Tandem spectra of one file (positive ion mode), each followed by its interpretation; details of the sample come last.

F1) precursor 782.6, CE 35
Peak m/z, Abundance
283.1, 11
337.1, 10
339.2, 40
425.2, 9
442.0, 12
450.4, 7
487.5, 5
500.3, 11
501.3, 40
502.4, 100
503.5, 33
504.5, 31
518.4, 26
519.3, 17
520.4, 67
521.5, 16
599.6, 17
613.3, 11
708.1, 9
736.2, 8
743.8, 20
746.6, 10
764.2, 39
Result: Best ion formula, uncertain: C44H81NO8P+. (p = 0.61). tR 2991 s.

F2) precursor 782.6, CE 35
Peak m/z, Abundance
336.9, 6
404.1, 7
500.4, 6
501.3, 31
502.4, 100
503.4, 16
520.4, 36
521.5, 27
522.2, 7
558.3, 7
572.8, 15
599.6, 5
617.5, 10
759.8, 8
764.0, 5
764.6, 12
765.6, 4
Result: Tentatively the lipid PC 36:4 (C44H80NO8P, [M+H]+). (p = 0.61). tR 3005 s.

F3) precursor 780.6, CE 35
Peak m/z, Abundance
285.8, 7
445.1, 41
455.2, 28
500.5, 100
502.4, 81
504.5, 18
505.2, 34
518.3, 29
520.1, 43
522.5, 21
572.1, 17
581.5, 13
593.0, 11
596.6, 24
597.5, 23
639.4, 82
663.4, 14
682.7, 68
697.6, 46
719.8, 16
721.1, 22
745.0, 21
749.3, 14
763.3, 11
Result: Tentatively the lipid PC O-34:3;O (C42H80NO8P, [M+Na]+). tR 2949 s.

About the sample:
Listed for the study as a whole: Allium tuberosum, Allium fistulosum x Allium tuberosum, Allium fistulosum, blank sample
Instrument: LTQ-FT (Thermo Fisher Scientific)
This injection: cultivar: Nissatonegi; tissue: leaf; organism: Allium fistulosum
Study: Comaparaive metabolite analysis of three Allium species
